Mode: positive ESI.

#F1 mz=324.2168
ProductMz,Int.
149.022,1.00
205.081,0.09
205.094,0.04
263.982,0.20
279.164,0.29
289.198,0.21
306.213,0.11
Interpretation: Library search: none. Tentative formulas, best first: C18H30NO4+ (score 0.11, explains 30%). RT 182 s.

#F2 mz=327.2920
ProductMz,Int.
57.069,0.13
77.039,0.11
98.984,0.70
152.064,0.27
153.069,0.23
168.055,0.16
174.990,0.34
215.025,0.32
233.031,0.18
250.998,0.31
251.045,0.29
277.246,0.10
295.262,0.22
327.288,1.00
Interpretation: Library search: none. No confident formula. Low-mass fragments fit 77.039 C6H5+, 57.069 C4H9+. RT 183 s.

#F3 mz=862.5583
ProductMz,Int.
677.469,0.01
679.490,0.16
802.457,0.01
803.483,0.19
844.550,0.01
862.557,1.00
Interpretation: Likely formula C46H82NO10P ([M+Na]+, ion C46H82NNaO10P+). Likely class: Glycerophospholipids. RT 195 s.
Peak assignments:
  803.483 C43H73NaO10P+ (C3H9N lost)
  862.557 precursor

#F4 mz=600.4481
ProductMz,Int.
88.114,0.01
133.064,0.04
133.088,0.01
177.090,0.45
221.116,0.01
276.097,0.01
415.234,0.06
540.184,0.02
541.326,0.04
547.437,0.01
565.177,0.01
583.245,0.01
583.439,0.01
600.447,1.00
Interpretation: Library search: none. Tentative formulas, best first: C33H62NO8+ (score 0.26, explains 62%). RT 207 s.

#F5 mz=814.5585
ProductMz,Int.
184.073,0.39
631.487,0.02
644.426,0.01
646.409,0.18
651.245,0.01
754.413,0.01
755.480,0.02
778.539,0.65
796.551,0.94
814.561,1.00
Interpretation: A weak lead: PC O-36:5;O3, C44H80NO10P, [M+H]+. RT 208 s.
Peak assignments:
  184.073 C5H15NO4P+
  646.409 C33H61NO9P+
  778.539 C44H77NO8P+ (2 H2O lost)
  796.551 C44H79NO9P+ (H2O lost)
  814.561 precursor

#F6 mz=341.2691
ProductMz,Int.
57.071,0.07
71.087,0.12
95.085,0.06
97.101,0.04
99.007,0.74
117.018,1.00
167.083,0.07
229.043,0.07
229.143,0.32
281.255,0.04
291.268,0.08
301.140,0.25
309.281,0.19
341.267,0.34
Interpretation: [M+H]+ of C20H36O4, probably Bis(2-ethylhexyl), CCCCC(CC)COC(=O)C=CC(=O)OCC(CC)CCCC. RT 209 s.
Peak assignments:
  57.071 C4H9+
  71.087 C5H11+
  95.085 C7H11+
  97.101 C7H13+
  99.007 C4H3O3+
  117.018 C4H5O4+
  229.143 C12H21O4+
  341.267 precursor
Candidates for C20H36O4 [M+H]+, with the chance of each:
  Bis(2-ethylhexyl), CCCCC(CC)COC(=O)C=CC(=O)OCC(CC)CCCC: 0.76
  something else: 0.24

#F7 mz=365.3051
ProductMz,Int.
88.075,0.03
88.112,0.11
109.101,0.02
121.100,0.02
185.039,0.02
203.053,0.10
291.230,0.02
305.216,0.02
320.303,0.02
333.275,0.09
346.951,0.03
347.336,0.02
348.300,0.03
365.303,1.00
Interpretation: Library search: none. No confident formula. Low-mass fragments fit 88.112 C5H14N+, 88.075 C4H10NO+. RT 212 s.

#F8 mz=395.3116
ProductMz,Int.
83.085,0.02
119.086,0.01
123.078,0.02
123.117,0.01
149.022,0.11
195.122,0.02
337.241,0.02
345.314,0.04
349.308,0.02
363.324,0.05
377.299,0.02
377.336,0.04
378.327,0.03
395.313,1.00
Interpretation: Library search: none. No confident formula. Neutral losses: H2O to 377.299. Low-mass fragments fit 123.117 C9H15+, 119.086 C9H11+, 83.085 C6H11+. RT 214 s.

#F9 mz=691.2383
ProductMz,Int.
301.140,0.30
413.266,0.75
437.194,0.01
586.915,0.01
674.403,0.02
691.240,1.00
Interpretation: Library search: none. Tentative formulas, best first: C37H39O13+ (score 0.11, explains 87%). RT 226 s.

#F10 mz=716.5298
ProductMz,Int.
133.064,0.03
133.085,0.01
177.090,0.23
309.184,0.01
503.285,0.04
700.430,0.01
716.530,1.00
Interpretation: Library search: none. Tentative formulas, best first: C39H74NO10+ (score 0.17, explains 92%). RT 243 s.

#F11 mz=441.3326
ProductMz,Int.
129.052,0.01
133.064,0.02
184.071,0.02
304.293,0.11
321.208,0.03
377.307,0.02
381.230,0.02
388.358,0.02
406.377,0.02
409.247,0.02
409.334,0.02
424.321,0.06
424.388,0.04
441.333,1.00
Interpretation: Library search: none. No confident formula. RT 246 s.

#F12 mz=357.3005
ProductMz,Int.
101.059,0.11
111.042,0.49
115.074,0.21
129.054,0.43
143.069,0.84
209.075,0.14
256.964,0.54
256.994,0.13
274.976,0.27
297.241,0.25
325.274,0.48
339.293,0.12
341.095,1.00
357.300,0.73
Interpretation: Tentative composition C21H41O4+. RT 252 s.

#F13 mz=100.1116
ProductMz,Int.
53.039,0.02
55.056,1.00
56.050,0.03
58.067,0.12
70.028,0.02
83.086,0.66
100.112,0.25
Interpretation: Composition C6H14N+; not identified further. A better scan would help confirm this. RT 308 s.

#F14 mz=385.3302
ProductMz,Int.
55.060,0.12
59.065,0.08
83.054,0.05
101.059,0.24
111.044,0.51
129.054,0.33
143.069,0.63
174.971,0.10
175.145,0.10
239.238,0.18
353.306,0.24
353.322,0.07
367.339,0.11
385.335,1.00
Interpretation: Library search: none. Tentative formulas, best first: C23H45O4+ (score 0.60, explains 61%). The first would be C23H44O4 as [M+H]+. Under C23H45O4+: fragment formulas: 353.306 C22H41O3+, 239.238 C16H31O+, 143.069 C7H11O3+, 129.054 C6H9O3+, 111.044 C6H7O2+, 101.059 C5H9O2+. RT 308 s.

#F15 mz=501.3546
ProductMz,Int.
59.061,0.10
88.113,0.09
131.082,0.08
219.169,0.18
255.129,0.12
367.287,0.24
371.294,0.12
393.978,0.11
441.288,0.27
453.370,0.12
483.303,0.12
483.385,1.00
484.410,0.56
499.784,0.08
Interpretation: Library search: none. No confident formula. Low-mass fragments fit 88.113 C5H14N+, 59.061 C2H7N2+. RT 309 s.

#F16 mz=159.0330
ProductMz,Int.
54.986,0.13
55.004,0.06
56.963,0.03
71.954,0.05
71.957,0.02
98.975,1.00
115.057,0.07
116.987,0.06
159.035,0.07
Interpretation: Reads as inorganic or metal-containing ion. RT 321 s.

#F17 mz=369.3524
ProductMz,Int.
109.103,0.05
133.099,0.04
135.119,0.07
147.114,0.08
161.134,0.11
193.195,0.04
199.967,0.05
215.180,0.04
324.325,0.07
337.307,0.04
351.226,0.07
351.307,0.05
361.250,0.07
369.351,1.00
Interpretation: Tentative composition C27H45+. May be an in-source fragment. RT 321 s.

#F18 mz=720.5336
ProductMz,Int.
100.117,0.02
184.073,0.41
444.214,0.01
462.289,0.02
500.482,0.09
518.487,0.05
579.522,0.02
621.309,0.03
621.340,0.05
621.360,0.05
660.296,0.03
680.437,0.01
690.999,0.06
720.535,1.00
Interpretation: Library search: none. Tentative formulas, best first: C42H75NO6P+ (score 0.13, explains 54%). RT 327 s.

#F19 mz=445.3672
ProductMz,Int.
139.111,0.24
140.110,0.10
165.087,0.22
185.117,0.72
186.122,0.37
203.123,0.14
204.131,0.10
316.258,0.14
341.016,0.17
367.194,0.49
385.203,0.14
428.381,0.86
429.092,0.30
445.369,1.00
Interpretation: Tentative composition C29H49O3+. This spectrum alone may not be enough to confirm it. RT 334 s.

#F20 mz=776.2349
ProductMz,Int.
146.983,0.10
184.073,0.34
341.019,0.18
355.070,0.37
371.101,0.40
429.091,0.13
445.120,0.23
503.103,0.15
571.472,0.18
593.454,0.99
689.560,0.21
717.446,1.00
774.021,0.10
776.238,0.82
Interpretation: Reads as siloxane background ion. A better scan would help confirm this. RT 337 s.

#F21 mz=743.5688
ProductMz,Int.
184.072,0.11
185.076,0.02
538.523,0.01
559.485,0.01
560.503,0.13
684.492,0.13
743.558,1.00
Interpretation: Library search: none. Tentative formulas, best first: C41H80N2O7P+ (score 0.10, explains 100%). Neutral losses: C3H9N to 684.492. RT 340 s.

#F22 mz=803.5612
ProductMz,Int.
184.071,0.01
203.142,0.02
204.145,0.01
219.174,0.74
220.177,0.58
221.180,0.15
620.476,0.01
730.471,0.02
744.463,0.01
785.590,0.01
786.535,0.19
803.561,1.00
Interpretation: Tentative composition C48H73N4O6+. The selected precursor is its M+2 isotope peak. RT 342 s.

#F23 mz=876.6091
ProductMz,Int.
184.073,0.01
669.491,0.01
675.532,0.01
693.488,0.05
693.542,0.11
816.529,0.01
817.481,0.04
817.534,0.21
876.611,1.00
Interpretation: Likely formula C48H88NO9P ([M+Na]+, ion C48H88NNaO9P+). RT 351 s.
Peak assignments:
  817.534 C45H79NaO9P+ (C3H9N lost)
  876.611 precursor

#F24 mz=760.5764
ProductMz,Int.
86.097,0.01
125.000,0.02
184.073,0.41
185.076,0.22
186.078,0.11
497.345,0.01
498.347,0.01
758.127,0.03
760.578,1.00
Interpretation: Likely the lipid PC 34:2 (C42H80NO8P, [M+H]+). The selected precursor is its M+2 isotope peak. RT 387 s.

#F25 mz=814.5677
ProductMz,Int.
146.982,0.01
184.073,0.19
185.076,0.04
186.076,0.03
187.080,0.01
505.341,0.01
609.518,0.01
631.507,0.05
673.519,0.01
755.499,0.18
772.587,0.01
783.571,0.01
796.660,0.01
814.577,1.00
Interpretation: Tentative composition C46H82NNaO7P+. Likely class: Glycerophospholipids. RT 412 s.
Peak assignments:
  146.982 C2H5NaO4P+
  755.499 C43H73NaO7P+ (C3H9N lost)
  814.577 precursor

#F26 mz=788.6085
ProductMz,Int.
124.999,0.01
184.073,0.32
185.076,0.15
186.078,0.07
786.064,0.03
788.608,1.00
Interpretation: Tentative composition C44H85NO8P+. Likely class: Glycerophospholipids. The selected precursor is its M+2 isotope peak. RT 424 s.

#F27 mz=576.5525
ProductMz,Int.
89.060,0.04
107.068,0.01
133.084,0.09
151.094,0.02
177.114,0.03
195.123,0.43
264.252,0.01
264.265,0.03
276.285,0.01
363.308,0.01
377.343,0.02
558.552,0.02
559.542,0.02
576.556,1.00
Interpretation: Likely formula C34H70O5 ([M+NH4]+, ion C34H74NO5+). RT 443 s.
Peak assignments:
  195.123 C8H19O5+
  576.556 precursor
Candidates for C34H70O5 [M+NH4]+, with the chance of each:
  CCCCCCCCCCCCCCCCCCCCCCCCCCOCCOCCOCCOCCO (in silico): 0.17
  CCCCCCCCCCCCCOCCOCCOCCOCCOCCCCCCCCCCCCC: 0.07
  something else: 0.76

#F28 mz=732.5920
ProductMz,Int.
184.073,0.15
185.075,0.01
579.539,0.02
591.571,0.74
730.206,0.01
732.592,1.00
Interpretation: Tentative composition C41H83NO7P+. RT 473 s.
Peak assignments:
  184.073 C5H15NO4P+
  591.571 C39H75O3+
  732.592 precursor

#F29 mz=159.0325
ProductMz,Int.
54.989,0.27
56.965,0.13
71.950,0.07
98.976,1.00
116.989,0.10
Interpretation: Reads as inorganic or metal-containing ion. RT 474 s.

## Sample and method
This injection: run type: pooled QC
Data set: Metabolomics Workbench ST000686 - GNPS - Lipodomics and Gestational bisphenol A (BPA) exposure
Tags: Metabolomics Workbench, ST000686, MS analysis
